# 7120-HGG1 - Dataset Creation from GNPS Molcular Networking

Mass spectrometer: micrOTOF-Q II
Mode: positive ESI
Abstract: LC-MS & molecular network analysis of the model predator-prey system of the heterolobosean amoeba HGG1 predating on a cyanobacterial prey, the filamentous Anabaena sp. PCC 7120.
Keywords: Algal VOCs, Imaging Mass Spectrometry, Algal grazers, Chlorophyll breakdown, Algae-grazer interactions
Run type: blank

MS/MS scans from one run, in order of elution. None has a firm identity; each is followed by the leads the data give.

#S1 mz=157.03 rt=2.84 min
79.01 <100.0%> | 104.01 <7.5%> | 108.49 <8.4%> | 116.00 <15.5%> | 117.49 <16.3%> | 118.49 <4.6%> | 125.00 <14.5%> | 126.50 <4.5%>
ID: Tentative composition C4H13O2S2+. The call may need more than this one scan.

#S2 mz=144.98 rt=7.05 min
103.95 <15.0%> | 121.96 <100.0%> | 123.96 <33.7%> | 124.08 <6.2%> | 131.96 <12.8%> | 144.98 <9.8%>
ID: Tentative composition C2H7ClO3P+. The call may need more than this one scan.

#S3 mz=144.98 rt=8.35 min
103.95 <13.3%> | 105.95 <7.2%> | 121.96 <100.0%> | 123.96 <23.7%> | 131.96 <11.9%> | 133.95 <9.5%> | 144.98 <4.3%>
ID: Tentative composition C2H7ClO3P+. The call may need more than this one scan.

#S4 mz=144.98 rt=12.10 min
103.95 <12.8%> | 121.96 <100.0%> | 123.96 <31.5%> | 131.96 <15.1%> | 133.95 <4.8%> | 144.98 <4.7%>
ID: Tentative composition C2H7ClO3P+. The call may need more than this one scan.

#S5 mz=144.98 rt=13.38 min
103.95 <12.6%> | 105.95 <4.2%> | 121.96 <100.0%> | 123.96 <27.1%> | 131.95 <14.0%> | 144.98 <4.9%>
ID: Tentative composition C2H7ClO3P+. The call may need more than this one scan.

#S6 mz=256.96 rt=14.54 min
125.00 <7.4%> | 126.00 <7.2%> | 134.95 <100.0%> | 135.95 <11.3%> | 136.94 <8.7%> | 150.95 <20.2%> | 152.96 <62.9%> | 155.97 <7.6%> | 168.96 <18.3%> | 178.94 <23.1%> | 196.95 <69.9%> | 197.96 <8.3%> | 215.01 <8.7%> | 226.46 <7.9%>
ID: Reads as inorganic or metal-containing ion. A better scan would help confirm this.
